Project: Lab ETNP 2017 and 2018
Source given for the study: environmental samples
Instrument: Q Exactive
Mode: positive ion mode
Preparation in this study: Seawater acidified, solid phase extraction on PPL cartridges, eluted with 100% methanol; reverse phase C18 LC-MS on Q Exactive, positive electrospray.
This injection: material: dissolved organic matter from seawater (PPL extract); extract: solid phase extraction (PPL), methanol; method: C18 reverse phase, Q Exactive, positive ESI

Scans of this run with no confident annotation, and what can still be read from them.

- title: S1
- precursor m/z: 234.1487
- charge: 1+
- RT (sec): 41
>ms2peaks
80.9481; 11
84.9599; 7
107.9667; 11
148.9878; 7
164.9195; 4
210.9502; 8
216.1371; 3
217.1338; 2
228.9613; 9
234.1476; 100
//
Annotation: Losses from the precursor: H2O to 216.1371. Ion formula C14H20NO2+; adduct and structure open. A better scan would help confirm this.

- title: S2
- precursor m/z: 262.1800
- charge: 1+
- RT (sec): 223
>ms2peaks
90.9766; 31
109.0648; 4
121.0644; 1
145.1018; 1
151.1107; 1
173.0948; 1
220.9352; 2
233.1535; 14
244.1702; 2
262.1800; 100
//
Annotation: Ion formula probably C16H24NO2+.

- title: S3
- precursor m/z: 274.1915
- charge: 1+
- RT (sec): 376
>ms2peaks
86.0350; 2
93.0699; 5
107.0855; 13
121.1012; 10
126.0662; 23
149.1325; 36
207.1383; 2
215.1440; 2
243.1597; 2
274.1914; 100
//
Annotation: C16H24N3O+; most likely C16H23N3O as [M+H]+. No structure assigned. Confidence 0.84.

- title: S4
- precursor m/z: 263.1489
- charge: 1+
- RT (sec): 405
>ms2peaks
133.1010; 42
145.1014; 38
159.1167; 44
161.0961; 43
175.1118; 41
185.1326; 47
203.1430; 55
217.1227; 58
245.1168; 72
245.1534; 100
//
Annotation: Ion formula C12H23O6+; adduct and structure open. A better scan would help confirm this.

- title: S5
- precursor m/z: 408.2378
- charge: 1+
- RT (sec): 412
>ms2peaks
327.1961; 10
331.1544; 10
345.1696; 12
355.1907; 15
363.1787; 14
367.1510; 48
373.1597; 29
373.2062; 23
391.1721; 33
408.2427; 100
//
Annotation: Not annotated.

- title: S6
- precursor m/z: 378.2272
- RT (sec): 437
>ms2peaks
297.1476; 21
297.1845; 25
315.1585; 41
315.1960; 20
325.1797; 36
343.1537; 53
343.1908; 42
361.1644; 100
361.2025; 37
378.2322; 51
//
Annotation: Losses from the precursor: H2O + NH3 to 343.1908.

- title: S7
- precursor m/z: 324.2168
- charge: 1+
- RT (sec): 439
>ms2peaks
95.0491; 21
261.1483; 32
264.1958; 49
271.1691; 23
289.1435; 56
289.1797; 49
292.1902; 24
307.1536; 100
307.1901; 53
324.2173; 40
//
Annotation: Losses from the precursor: NH3 to 307.1901, CH4O to 292.1902, H2O + NH3 to 289.1797, C2H4O2 to 264.1958. Ion formula probably C18H30NO4+. Confidence 0.87.

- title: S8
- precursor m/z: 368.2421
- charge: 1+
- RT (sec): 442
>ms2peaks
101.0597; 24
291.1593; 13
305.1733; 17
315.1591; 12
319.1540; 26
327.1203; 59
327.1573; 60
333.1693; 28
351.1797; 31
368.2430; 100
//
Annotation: Ion formula probably C18H35NNaO5+. Another ion of the same compound would help confirm this. Some main peaks are unassigned, so the spectrum may be mixed.

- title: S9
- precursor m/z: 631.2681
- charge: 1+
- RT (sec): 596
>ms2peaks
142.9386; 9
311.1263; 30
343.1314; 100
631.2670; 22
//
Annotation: Tentative formulas, best first: C29H49ClNaO9S+, score 0.09.

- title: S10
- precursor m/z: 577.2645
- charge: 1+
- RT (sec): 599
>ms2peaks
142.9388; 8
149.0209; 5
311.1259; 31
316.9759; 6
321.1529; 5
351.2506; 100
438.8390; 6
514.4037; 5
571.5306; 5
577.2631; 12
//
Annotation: Probably SQMG 16:1, C25H46O11S, as [M+Na]+. Another ion of the same compound would help confirm this. Confidence 0.73.

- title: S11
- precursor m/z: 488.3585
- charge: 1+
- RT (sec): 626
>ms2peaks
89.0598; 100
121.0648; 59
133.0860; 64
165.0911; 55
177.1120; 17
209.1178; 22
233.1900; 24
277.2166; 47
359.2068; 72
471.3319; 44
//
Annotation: Losses from the precursor: NH3 to 471.3319. [M+NH4]+ of C26H46O7, probably CC(C)(C)CC(C)(C)c1ccc(OCCOCCOCCOCCOCCOCCO)cc1. Confidence 0.77.
Ranked candidates for C26H46O7 [M+NH4]+: CC(C)(C)CC(C)(C)c1ccc(OCCOCCOCCOCCOCCOCCO)cc1 0.77 | other 0.23

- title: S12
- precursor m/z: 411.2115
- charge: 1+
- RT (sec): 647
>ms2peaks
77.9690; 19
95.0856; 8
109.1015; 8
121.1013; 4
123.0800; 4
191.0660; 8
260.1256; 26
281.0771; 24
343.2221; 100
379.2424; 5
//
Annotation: Fragments with one fitting formula: 109.1015 C8H13+, 95.0856 C7H11+. Tentative formulas, best first: C20H31N2O7+, score 0.16.
